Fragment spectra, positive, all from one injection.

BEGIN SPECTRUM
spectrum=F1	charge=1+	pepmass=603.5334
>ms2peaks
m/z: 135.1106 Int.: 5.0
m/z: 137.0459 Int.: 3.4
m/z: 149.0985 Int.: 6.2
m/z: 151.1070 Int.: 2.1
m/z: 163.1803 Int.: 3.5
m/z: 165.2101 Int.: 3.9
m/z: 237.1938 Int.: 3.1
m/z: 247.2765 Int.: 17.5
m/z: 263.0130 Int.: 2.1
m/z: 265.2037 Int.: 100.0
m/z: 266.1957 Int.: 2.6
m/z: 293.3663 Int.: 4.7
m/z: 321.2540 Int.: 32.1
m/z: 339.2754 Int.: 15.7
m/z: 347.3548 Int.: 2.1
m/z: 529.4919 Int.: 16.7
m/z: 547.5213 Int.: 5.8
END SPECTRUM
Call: The ion is C39H71O4+. A better scan would help confirm this. RT 71.8 min.

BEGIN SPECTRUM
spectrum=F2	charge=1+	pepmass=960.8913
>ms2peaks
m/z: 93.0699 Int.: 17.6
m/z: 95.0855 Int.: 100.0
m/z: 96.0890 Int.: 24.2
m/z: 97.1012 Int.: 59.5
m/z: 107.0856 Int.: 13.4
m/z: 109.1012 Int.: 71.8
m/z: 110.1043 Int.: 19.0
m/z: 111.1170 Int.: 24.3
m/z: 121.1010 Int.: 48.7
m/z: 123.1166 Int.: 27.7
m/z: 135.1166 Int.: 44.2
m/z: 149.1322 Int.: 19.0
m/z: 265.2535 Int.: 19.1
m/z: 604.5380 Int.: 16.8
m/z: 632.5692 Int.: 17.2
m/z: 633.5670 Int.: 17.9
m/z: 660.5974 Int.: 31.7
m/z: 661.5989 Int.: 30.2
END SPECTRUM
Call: Low-mass fragments fit 149.1322 C11H17+, 135.1166 C10H15+, 123.1166 C9H15+, 121.1010 C9H13+, 111.1170 C8H15+, 109.1012 C8H13+, 107.0856 C8H11+, 97.1012 C7H13+, 95.0855 C7H11+, 93.0699 C7H9+. RT 71.9 min.

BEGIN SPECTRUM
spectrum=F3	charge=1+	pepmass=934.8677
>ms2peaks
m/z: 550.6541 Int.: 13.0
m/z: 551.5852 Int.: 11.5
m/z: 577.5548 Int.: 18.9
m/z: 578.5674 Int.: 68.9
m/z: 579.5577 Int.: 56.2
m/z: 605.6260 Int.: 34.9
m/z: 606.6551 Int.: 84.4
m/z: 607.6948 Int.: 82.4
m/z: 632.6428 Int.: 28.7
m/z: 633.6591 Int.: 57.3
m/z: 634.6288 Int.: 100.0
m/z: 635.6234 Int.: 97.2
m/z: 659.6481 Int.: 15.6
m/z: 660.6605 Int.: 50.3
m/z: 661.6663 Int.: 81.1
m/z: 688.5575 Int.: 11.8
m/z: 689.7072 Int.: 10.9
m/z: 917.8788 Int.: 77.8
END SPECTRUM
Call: Best ion formula, uncertain: C59H114NO6+. What was isolated is the M+2 isotope of that ion. RT 72.0 min.

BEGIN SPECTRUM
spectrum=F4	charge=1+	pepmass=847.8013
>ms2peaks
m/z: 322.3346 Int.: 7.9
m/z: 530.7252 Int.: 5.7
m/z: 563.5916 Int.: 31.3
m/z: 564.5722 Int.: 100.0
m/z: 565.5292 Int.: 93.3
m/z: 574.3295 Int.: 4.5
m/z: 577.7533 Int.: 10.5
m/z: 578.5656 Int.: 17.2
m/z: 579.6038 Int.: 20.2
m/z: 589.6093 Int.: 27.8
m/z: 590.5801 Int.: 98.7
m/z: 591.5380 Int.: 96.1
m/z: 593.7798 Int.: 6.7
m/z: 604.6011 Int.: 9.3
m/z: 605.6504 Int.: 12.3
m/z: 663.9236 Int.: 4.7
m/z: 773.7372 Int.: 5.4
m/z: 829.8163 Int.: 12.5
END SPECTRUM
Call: Best ion formula, uncertain: C55H105O5+. What was isolated is the M+2 isotope of that ion. RT 72.0 min.

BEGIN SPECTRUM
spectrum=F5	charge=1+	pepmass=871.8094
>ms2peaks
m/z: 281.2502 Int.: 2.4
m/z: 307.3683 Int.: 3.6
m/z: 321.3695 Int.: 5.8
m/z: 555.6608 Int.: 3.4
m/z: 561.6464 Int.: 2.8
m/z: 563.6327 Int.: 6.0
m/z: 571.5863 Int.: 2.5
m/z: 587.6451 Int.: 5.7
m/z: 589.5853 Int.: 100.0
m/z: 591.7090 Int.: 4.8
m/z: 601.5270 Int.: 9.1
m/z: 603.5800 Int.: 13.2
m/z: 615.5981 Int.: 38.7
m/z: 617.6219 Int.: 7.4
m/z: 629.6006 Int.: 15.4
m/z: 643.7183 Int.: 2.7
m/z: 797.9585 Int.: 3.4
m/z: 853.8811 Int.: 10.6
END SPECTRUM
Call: Best ion formula, uncertain: C57H107O5+. A better scan would help confirm this. Much of the strong signal is not assigned to this ion. RT 72.0 min.

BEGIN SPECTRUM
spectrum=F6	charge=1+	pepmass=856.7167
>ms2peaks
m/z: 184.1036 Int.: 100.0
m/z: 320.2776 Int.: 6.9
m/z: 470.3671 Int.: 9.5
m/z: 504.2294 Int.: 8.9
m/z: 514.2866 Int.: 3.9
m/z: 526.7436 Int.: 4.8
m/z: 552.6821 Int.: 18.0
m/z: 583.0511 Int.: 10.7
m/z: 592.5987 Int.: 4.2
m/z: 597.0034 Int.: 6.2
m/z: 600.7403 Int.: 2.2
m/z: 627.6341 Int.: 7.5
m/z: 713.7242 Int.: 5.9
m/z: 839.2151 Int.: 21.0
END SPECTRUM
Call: Best ion formula, uncertain: C50H99NO7P+. A better scan would help confirm this. Much of the strong signal is not assigned to this ion. RT 72.0 min.

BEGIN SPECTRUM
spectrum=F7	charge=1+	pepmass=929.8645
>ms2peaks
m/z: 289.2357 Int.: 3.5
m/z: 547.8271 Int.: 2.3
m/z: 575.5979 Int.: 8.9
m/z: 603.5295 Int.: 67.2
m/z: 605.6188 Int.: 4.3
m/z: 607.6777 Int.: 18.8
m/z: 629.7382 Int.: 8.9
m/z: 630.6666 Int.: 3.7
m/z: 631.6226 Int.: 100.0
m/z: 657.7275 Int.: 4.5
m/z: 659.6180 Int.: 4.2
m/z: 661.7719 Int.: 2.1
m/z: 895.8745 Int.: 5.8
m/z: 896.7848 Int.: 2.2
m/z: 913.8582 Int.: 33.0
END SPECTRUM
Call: Best ion formula, uncertain: C59H113N2O5+. Another ion of the same compound would help confirm this. RT 72.0 min.

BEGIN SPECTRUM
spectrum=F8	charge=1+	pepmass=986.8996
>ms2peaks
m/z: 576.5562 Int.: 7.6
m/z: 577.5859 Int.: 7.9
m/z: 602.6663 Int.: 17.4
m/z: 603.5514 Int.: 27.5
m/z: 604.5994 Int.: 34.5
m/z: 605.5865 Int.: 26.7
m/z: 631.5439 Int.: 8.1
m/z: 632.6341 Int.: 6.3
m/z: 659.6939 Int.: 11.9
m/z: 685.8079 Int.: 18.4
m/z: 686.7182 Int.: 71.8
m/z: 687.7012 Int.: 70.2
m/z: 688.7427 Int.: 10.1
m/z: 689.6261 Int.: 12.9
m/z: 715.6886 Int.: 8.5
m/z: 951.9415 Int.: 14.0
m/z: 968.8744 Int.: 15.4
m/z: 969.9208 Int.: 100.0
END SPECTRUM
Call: Best ion formula, uncertain: C63H118NO6+. What was isolated is the M+2 isotope of that ion. RT 72.1 min.

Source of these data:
Source: Homo sapiens
Acquired on: LTQ Orbitrap Velos
Material: cultured lung cells, lipid extract
Time: 48 h
Extract: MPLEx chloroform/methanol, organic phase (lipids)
Treatment: mock infection
Strain: Calu-3
Method: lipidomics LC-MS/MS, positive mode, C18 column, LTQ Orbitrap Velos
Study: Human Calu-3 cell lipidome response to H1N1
